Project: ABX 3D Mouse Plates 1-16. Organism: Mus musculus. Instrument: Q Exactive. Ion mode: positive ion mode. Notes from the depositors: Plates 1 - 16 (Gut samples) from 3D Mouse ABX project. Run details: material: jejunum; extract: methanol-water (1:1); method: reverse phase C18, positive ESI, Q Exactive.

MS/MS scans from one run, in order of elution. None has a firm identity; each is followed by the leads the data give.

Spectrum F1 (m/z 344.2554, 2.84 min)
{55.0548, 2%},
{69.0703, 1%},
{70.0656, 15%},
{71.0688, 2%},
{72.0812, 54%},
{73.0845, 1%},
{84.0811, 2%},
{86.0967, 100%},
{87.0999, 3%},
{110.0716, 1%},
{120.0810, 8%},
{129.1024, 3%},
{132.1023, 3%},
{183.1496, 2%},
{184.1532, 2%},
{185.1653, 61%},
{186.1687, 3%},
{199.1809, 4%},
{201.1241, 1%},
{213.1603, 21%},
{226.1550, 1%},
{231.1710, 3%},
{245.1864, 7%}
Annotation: [M+H]+ of C17H33N3O4; a weak lead is Val-Leu-Ile, CCC(C)C(NC(=O)C(CC(C)C)NC(=O)C(N)C(C)C)C(=O)O or something close to it. Estimated probability 0.52.
Candidates for C17H33N3O4 [M+H]+, with the chance of each: Val-Ile-Ile, CCC(C)C(NC(=O)C(NC(=O)C(N)C(C)C)C(C)CC)C(=O)O 0.06; Val-Ile-Leu, CCC(C)C(NC(=O)C(N)C(C)C)C(=O)NC(CC(C)C)C(=O)O 0.04; Val-Leu-Ile, CCC(C)C(NC(=O)C(CC(C)C)NC(=O)C(N)C(C)C)C(=O)O 0.03; something else 0.87
Fragment ions: m/z 245.1864 C12H25N2O3+ (loss of C5H9NO); m/z 213.1603 C11H21N2O2+; m/z 199.1809 C11H23N2O+; m/z 185.1653 C10H21N2O+; m/z 120.0810 C8H10N+; m/z 86.0967 C5H12N+; m/z 72.0812 C4H10N+; m/z 70.0656 C4H8N+

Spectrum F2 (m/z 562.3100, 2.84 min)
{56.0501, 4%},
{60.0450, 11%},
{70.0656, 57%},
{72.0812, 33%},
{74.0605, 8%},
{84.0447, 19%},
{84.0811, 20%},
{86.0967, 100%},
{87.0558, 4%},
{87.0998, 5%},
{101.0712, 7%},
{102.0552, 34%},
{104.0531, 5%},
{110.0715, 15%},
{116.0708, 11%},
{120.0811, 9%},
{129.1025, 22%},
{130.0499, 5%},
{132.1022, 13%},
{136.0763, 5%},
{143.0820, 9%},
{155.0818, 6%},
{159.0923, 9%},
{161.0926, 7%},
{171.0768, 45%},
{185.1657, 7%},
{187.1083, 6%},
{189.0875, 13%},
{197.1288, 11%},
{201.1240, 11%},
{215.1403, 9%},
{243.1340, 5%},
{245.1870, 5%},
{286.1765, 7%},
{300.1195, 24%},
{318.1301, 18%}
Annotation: Best ion formula, uncertain: C24H44N5O10+. Estimated probability 0.67.
Fragment ions: m/z 318.1301 C12H20N3O7+; m/z 300.1195 C12H18N3O6+; m/z 286.1765 C13H24N3O4+; m/z 245.1870 C12H25N2O3+; m/z 243.1340 C11H19N2O4+; m/z 215.1403 C10H19N2O3+; m/z 201.1240 C9H17N2O3+; m/z 197.1288 C10H17N2O2+; m/z 189.0875 C7H13N2O4+; m/z 187.1083 C8H15N2O3+; m/z 185.1657 C10H21N2O+; m/z 171.0768 C7H11N2O3+; m/z 161.0926 C6H13N2O3+; m/z 159.0923 C10H11N2+; m/z 155.0818 C7H11N2O2+; m/z 143.0820 C6H11N2O2+; m/z 136.0763 C8H10NO+; m/z 132.1022 C6H14NO2+; m/z 130.0499 C5H8NO3+; m/z 120.0811 C8H10N+; m/z 116.0708 C5H10NO2+; m/z 110.0715 C5H8N3+; m/z 102.0552 C4H8NO2+; m/z 101.0712 C4H9N2O+; m/z 86.0967 C5H12N+; m/z 84.0811 C5H10N+; m/z 84.0447 C4H6NO+; m/z 74.0605 C3H8NO+; m/z 72.0812 C4H10N+; m/z 70.0656 C4H8N+; m/z 60.0450 C2H6NO+

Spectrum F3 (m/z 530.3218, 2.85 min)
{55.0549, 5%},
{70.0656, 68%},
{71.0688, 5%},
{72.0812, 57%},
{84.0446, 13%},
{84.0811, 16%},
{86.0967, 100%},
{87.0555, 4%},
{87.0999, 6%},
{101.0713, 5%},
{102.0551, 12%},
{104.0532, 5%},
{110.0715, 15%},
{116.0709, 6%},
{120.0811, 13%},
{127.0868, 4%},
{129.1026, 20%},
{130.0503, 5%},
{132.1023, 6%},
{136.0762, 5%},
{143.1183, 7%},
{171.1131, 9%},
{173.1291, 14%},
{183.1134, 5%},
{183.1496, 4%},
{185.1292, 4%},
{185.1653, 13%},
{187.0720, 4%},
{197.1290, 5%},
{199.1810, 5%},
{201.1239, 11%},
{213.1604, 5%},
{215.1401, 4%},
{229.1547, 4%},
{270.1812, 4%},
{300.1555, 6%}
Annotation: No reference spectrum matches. Formula: undetermined. Small ions: 173.1291 C8H17N2O2+, 171.1131 C8H15N2O2+, 143.1183 C7H15N2O+, 132.1023 C6H14NO2+, 130.0503 C5H8NO3+, 120.0811 C8H10N+, 116.0709 C5H10NO2+, 110.0715 C5H8N3+, 102.0551 C4H8NO2+, 101.0713 C4H9N2O+, 86.0967 C5H12N+, 84.0811 C5H10N+, 84.0446 C4H6NO+, 72.0812 C4H10N+, 70.0656 C4H8N+. Often a marker: 110.0715 (histidine immonium), 86.0967 (leucine or isoleucine immonium), 84.0811 (lysine or pipecolate immonium); isomers are possible.

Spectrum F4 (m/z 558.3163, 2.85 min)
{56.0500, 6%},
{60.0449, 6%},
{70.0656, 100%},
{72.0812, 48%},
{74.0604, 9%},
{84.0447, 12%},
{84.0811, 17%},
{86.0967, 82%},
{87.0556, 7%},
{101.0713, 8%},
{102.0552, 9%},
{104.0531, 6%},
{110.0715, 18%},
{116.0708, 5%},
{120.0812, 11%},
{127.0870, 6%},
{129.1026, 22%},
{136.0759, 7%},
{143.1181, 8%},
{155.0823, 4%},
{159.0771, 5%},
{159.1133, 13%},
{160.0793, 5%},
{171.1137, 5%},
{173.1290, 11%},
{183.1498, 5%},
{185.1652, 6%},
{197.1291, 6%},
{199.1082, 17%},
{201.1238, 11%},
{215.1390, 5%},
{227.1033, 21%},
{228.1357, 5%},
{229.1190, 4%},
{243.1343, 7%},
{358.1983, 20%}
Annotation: Best ion formula, uncertain: C25H44N5O9+. A better scan would help confirm this. Estimated probability 0.68.
Fragment ions: m/z 358.1983 C16H28N3O6+; m/z 243.1343 C11H19N2O4+; m/z 229.1190 C10H17N2O4+; m/z 227.1033 C10H15N2O4+; m/z 215.1390 C10H19N2O3+; m/z 201.1238 C9H17N2O3+; m/z 199.1082 C9H15N2O3+; m/z 197.1291 C10H17N2O2+; m/z 185.1652 C10H21N2O+; m/z 183.1498 C10H19N2O+; m/z 173.1290 C8H17N2O2+; m/z 171.1137 C8H15N2O2+; m/z 159.1133 C7H15N2O2+; m/z 159.0771 C6H11N2O3+; m/z 155.0823 C7H11N2O2+; m/z 143.1181 C7H15N2O+; m/z 136.0759 C8H10NO+; m/z 127.0870 C6H11N2O+; m/z 120.0812 C8H10N+; m/z 116.0708 C5H10NO2+; m/z 110.0715 C5H8N3+; m/z 102.0552 C4H8NO2+; m/z 101.0713 C4H9N2O+; m/z 87.0556 C3H7N2O+; m/z 86.0967 C5H12N+; m/z 84.0811 C5H10N+; m/z 84.0447 C4H6NO+; m/z 74.0604 C3H8NO+; m/z 72.0812 C4H10N+; m/z 70.0656 C4H8N+; m/z 60.0449 C2H6NO+; m/z 56.0500 C3H6N+

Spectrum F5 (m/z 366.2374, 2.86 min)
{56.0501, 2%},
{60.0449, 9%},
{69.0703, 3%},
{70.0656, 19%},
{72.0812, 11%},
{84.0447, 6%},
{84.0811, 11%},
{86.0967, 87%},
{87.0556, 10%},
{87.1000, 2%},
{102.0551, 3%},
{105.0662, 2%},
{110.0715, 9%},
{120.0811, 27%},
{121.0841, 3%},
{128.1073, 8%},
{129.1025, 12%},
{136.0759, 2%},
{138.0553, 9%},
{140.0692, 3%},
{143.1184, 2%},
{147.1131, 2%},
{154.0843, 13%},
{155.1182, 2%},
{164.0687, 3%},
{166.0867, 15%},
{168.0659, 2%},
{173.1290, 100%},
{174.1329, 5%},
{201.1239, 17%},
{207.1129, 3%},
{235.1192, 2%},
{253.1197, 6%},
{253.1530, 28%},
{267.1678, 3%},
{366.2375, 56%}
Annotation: Likely formula C17H33N3O4 ([M+Na]+, ion C17H33N3NaO4+). A better scan would help confirm this. Estimated probability 0.74.
Fragment ions: m/z 366.2375 precursor; m/z 253.1530 C11H22N2NaO3+; m/z 201.1239 C9H17N2O3+; m/z 173.1290 C8H17N2O2+; m/z 166.0867 C9H12NO2+; m/z 154.0843 C6H13NNaO2+; m/z 138.0553 C7H8NO2+; m/z 128.1073 C7H14NO+; m/z 120.0811 C8H10N+; m/z 110.0715 C5H8N3+; m/z 87.0556 C3H7N2O+; m/z 86.0967 C5H12N+; m/z 84.0811 C5H10N+; m/z 84.0447 C4H6NO+; m/z 72.0812 C4H10N+; m/z 70.0656 C4H8N+; m/z 60.0449 C2H6NO+

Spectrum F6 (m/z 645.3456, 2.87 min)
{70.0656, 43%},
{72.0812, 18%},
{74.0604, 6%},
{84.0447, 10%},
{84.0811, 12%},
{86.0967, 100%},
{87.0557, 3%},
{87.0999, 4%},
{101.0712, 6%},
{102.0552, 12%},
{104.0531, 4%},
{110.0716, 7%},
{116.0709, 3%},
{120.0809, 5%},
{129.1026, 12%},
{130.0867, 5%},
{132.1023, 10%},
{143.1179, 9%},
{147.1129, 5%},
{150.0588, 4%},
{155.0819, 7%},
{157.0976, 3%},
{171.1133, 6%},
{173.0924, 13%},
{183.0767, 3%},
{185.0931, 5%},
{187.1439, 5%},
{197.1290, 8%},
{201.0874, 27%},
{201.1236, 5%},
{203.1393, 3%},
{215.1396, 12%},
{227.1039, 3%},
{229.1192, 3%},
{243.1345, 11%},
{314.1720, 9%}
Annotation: Best ion formula, uncertain: C28H49N6O11+. Estimated probability 0.73.
Fragment ions: m/z 314.1720 C14H24N3O5+; m/z 243.1345 C11H19N2O4+; m/z 215.1396 C10H19N2O3+; m/z 201.1236 C9H17N2O3+; m/z 201.0874 C8H13N2O4+; m/z 197.1290 C10H17N2O2+; m/z 187.1439 C9H19N2O2+; m/z 185.0931 C8H13N2O3+; m/z 173.0924 C7H13N2O3+; m/z 171.1133 C8H15N2O2+; m/z 155.0819 C7H11N2O2+; m/z 147.1129 C6H15N2O2+; m/z 143.1179 C7H15N2O+; m/z 132.1023 C6H14NO2+; m/z 130.0867 C6H12NO2+; m/z 120.0809 C8H10N+; m/z 110.0716 C5H8N3+; m/z 102.0552 C4H8NO2+; m/z 101.0712 C4H9N2O+; m/z 86.0967 C5H12N+; m/z 84.0811 C5H10N+; m/z 84.0447 C4H6NO+; m/z 74.0604 C3H8NO+; m/z 72.0812 C4H10N+; m/z 70.0656 C4H8N+

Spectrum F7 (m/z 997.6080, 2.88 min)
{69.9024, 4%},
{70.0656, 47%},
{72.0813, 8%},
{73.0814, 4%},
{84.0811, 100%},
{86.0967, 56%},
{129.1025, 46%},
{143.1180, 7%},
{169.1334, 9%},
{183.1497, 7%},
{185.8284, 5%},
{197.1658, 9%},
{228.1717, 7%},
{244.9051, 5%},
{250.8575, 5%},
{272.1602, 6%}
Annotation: Best ion formula, uncertain: C45H81N12O13+. Estimated probability 0.57.
Fragment ions: m/z 272.1602 C12H22N3O4+; m/z 228.1717 C11H22N3O2+; m/z 197.1658 C11H21N2O+; m/z 183.1497 C10H19N2O+; m/z 169.1334 C9H17N2O+; m/z 143.1180 C7H15N2O+; m/z 86.0967 C5H12N+; m/z 84.0811 C5H10N+; m/z 72.0813 C4H10N+; m/z 70.0656 C4H8N+

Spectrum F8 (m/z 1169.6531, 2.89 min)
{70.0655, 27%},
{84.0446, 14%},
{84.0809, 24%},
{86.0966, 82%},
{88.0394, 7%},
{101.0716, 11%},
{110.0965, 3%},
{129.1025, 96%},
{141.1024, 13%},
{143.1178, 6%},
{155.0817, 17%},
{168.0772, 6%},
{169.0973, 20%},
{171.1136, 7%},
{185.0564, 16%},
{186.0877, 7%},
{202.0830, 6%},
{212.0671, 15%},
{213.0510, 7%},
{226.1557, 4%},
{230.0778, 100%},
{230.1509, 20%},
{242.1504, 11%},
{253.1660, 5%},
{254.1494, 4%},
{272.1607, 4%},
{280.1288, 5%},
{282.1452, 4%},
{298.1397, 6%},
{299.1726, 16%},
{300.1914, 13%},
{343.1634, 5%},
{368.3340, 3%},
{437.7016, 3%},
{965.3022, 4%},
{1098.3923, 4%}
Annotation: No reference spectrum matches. Formula: undetermined. Small ions: 171.1136 C8H15N2O2+, 169.0973 C8H13N2O2+, 168.0772 C7H10N3O2+, 155.0817 C7H11N2O2+, 141.1024 C7H13N2O+, 101.0716 C4H9N2O+, 88.0394 C3H6NO2+, 86.0966 C5H12N+, 84.0809 C5H10N+, 84.0446 C4H6NO+, 70.0655 C4H8N+. Often a marker: 86.0966 (leucine or isoleucine immonium), 84.0809 (lysine or pipecolate immonium), 70.0655 (proline immonium); isomers are possible.

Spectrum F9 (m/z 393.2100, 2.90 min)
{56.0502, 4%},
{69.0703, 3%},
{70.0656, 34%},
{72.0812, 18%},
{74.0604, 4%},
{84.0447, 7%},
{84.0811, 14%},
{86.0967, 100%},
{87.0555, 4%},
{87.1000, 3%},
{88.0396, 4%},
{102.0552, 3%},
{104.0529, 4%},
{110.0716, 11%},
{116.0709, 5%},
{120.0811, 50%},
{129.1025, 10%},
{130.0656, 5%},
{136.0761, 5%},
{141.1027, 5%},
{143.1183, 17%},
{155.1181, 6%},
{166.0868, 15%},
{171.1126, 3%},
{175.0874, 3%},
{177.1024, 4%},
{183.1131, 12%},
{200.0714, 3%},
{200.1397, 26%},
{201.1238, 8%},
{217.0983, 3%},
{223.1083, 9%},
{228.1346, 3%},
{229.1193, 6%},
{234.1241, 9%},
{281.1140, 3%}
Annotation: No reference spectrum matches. Formula candidates: C14H29N6O7+ 0.30. Small ions: 166.0868 C9H12NO2+, 155.1181 C8H15N2O+, 143.1183 C7H15N2O+, 136.0761 C8H10NO+, 120.0811 C8H10N+, 110.0716 C5H8N3+, 86.0967 C5H12N+, 84.0811 C5H10N+, 84.0447 C4H6NO+, 72.0812 C4H10N+, 70.0656 C4H8N+. Often a marker: 120.0811 (phenylalanine immonium), 86.0967 (leucine or isoleucine immonium), 70.0656 (proline immonium); isomers are possible.

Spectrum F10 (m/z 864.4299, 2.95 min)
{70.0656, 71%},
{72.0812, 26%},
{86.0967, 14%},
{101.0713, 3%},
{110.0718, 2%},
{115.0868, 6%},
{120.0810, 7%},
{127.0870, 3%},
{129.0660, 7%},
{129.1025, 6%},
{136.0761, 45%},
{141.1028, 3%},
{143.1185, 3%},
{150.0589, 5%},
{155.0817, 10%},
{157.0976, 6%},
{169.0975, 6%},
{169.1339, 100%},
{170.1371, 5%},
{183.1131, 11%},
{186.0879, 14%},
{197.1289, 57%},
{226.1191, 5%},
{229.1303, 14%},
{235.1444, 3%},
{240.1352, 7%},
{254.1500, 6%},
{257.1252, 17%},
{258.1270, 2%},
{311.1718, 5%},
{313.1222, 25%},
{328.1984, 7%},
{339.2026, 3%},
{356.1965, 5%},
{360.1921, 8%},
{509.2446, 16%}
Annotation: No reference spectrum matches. Formula: undetermined. Small ions: 169.1339 C9H17N2O+, 169.0975 C8H13N2O2+, 157.0976 C7H13N2O2+, 155.0817 C7H11N2O2+, 136.0761 C8H10NO+, 129.0660 C5H9N2O2+, 120.0810 C8H10N+, 115.0868 C5H11N2O+, 86.0967 C5H12N+, 72.0812 C4H10N+, 70.0656 C4H8N+. Often a marker: 136.0761 (tyrosine immonium), 70.0656 (proline immonium); isomers are possible.

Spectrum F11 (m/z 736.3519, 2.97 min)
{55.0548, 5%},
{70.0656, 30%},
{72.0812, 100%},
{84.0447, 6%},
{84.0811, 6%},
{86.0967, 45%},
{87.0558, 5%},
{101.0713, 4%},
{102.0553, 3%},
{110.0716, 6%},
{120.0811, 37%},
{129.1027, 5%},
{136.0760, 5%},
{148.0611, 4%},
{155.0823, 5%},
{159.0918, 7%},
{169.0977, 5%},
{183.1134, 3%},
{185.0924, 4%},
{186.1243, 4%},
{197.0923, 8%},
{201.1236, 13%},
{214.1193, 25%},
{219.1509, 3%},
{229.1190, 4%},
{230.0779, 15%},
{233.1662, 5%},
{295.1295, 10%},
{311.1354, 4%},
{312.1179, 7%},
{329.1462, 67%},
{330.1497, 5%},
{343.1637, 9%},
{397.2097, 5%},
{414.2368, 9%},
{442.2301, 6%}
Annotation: Likely formula C33H49N7O12 ([M+H]+, ion C33H50N7O12+). Estimated probability 0.72.
Candidates for C33H49N7O12 [M+H]+, with the chance of each: CCC(C)C(NC(=O)C(CC(=O)O)NC(=O)C(CC(N)=O)NC(=O)C(N)C(C)C)C(=O)NC(Cc1ccccc1)C(=O)NC(CCC(=O)O)C(=O)O (in silico) 0.10; something else 0.90
Fragment ions: m/z 397.2097 C18H29N4O6+; m/z 329.1462 C13H21N4O6+; m/z 295.1295 C14H19N2O5+; m/z 233.1662 C14H21N2O+; m/z 230.0779 C8H12N3O5+; m/z 229.1190 C10H17N2O4+; m/z 214.1193 C9H16N3O3+; m/z 201.1236 C9H17N2O3+; m/z 197.0923 C9H13N2O3+; m/z 186.1243 C8H16N3O2+; m/z 169.0977 C8H13N2O2+; m/z 159.0918 C10H11N2+; m/z 155.0823 C7H11N2O2+; m/z 136.0760 C8H10NO+; m/z 120.0811 C8H10N+; m/z 110.0716 C5H8N3+; m/z 101.0713 C4H9N2O+; m/z 87.0558 C3H7N2O+; m/z 86.0967 C5H12N+; m/z 84.0811 C5H10N+; m/z 84.0447 C4H6NO+; m/z 72.0812 C4H10N+; m/z 70.0656 C4H8N+; m/z 55.0548 C4H7+

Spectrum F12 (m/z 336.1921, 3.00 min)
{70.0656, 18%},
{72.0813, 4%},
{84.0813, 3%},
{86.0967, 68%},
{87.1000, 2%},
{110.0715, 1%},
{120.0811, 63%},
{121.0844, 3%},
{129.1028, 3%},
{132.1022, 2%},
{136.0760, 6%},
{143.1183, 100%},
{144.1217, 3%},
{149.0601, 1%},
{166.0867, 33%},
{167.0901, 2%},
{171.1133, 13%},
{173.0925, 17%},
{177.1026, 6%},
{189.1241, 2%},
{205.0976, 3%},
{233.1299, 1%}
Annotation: [M+H]+ of C17H25N3O4; a weak lead is Gly-Leu-Phe, CC(C)CC(NC(=O)CN)C(=O)NC(Cc1ccccc1)C(=O)O or something close to it. Estimated probability 0.52.
Candidates for C17H25N3O4 [M+H]+, with the chance of each: Gly-Leu-Phe, CC(C)CC(NC(=O)CN)C(=O)NC(Cc1ccccc1)C(=O)O 0.29; Gly-Phe-Leu, CC(C)CC(NC(=O)C(Cc1ccccc1)NC(=O)CN)C(=O)O 0.05; Gly-Phe-Ile, CCC(C)C(NC(=O)C(Cc1ccccc1)NC(=O)CN)C(=O)O 0.05; Gly-Ile-Phe, CCC(C)C(NC(=O)CN)C(=O)NC(Cc1ccccc1)C(=O)O 0.05; something else 0.56
Fragment ions: m/z 177.1026 C10H13N2O+; m/z 173.0925 C7H13N2O3+; m/z 171.1133 C8H15N2O2+; m/z 166.0867 C9H12NO2+; m/z 143.1183 C7H15N2O+; m/z 136.0760 C8H10NO+; m/z 120.0811 C8H10N+; m/z 86.0967 C5H12N+; m/z 70.0656 C4H8N+

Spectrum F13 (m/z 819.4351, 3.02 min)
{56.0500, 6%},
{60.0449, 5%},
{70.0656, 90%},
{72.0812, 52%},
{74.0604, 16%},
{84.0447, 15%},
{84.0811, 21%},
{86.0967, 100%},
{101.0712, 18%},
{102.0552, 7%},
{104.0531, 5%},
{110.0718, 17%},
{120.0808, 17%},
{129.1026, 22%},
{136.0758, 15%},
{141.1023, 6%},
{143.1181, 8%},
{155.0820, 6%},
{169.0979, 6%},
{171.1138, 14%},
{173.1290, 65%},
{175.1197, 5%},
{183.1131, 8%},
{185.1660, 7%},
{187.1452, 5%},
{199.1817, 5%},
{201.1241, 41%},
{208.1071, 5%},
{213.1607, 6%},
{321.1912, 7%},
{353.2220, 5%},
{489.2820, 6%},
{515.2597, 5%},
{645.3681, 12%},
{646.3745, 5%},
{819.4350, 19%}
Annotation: Likely formula C35H60N10O11 ([M+Na]+, ion C35H60N10NaO11+). This ion alone may not settle the call. Estimated probability 0.72.
Fragment ions: m/z 819.4350 precursor; m/z 213.1607 C11H21N2O2+; m/z 201.1241 C9H17N2O3+; m/z 199.1817 C11H23N2O+; m/z 185.1660 C10H21N2O+; m/z 183.1131 C9H15N2O2+; m/z 175.1197 C6H15N4O2+; m/z 173.1290 C8H17N2O2+; m/z 169.0979 C8H13N2O2+; m/z 155.0820 C7H11N2O2+; m/z 143.1181 C7H15N2O+; m/z 141.1023 C7H13N2O+; m/z 136.0758 C8H10NO+; m/z 120.0808 C8H10N+; m/z 110.0718 C5H8N3+; m/z 102.0552 C4H8NO2+; m/z 101.0712 C4H9N2O+; m/z 86.0967 C5H12N+; m/z 84.0811 C5H10N+; m/z 84.0447 C4H6NO+; m/z 74.0604 C3H8NO+; m/z 72.0812 C4H10N+; m/z 70.0656 C4H8N+; m/z 60.0449 C2H6NO+; m/z 56.0500 C3H6N+

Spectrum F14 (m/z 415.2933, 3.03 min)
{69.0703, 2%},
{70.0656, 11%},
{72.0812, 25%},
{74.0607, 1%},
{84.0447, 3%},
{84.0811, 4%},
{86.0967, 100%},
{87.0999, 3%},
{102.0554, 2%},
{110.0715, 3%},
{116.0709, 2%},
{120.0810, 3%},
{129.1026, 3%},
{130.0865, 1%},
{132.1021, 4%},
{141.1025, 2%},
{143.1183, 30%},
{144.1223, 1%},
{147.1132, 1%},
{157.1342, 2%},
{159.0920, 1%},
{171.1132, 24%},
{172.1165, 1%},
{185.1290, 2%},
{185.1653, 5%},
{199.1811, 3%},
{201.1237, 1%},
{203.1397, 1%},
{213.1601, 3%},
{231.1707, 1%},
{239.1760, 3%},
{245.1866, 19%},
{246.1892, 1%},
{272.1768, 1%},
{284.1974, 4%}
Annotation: [M+H]+ of C20H38N4O5; a weak lead is CC(C)CC(NC(=O)C(CC(C)C)NC(=O)C(NC(=O)C(C)N)C(C)C)C(=O)O or something close to it. Class: Polypeptides. Estimated probability 0.51.
Fragment ions: m/z 284.1974 C14H26N3O3+; m/z 245.1866 C12H25N2O3+; m/z 185.1653 C10H21N2O+; m/z 171.1132 C8H15N2O2+; m/z 143.1183 C7H15N2O+; m/z 86.0967 C5H12N+; m/z 84.0811 C5H10N+; m/z 72.0812 C4H10N+; m/z 70.0656 C4H8N+

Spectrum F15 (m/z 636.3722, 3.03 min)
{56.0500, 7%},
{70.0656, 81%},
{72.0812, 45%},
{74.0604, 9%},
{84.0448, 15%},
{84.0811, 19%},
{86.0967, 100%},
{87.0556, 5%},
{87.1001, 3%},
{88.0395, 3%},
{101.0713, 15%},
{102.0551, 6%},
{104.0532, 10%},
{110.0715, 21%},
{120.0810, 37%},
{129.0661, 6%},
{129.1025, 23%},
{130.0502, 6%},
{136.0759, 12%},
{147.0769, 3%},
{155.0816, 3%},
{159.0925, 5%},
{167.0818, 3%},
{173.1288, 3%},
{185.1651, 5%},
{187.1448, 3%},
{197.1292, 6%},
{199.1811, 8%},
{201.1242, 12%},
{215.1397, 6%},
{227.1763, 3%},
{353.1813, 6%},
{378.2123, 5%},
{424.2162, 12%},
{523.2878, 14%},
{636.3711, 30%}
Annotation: Best ion formula, uncertain: C28H51N7NaO8+. This ion alone may not settle the call. Estimated probability 0.64.
Fragment ions: m/z 636.3711 precursor; m/z 215.1397 C10H19N2O3+; m/z 201.1242 C9H17N2O3+; m/z 199.1811 C11H23N2O+; m/z 197.1292 C10H17N2O2+; m/z 185.1651 C10H21N2O+; m/z 159.0925 C10H11N2+; m/z 136.0759 C8H10NO+; m/z 130.0502 C5H8NO3+; m/z 129.0661 C5H9N2O2+; m/z 120.0810 C8H10N+; m/z 110.0715 C5H8N3+; m/z 102.0551 C4H8NO2+; m/z 101.0713 C4H9N2O+; m/z 87.0556 C3H7N2O+; m/z 86.0967 C5H12N+; m/z 84.0811 C5H10N+; m/z 84.0448 C4H6NO+; m/z 74.0604 C3H8NO+; m/z 72.0812 C4H10N+; m/z 70.0656 C4H8N+; m/z 56.0500 C3H6N+

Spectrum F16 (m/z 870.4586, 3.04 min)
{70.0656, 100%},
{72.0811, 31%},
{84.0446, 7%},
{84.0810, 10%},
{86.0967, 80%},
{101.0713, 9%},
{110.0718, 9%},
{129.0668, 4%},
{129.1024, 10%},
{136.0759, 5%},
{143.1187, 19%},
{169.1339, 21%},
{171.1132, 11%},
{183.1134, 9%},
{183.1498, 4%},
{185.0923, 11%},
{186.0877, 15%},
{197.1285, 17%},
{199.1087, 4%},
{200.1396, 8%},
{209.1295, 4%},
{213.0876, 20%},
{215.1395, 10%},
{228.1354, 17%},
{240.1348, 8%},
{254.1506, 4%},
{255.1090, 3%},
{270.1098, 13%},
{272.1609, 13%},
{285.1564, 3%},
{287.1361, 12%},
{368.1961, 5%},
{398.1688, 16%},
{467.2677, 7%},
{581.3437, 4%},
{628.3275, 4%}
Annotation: Best ion formula, uncertain: C38H64N9O14+. Estimated probability 0.58.
Fragment ions: m/z 272.1609 C12H22N3O4+; m/z 240.1348 C11H18N3O3+; m/z 228.1354 C10H18N3O3+; m/z 215.1395 C10H19N2O3+; m/z 213.0876 C9H13N2O4+; m/z 209.1295 C11H17N2O2+; m/z 200.1396 C9H18N3O2+; m/z 199.1087 C9H15N2O3+; m/z 197.1285 C10H17N2O2+; m/z 186.0877 C7H12N3O3+; m/z 185.0923 C8H13N2O3+; m/z 183.1134 C9H15N2O2+; m/z 171.1132 C8H15N2O2+; m/z 169.1339 C9H17N2O+; m/z 143.1187 C7H15N2O+; m/z 136.0759 C8H10NO+; m/z 110.0718 C5H8N3+; m/z 101.0713 C4H9N2O+; m/z 86.0967 C5H12N+; m/z 84.0810 C5H10N+; m/z 84.0446 C4H6NO+; m/z 72.0811 C4H10N+; m/z 70.0656 C4H8N+
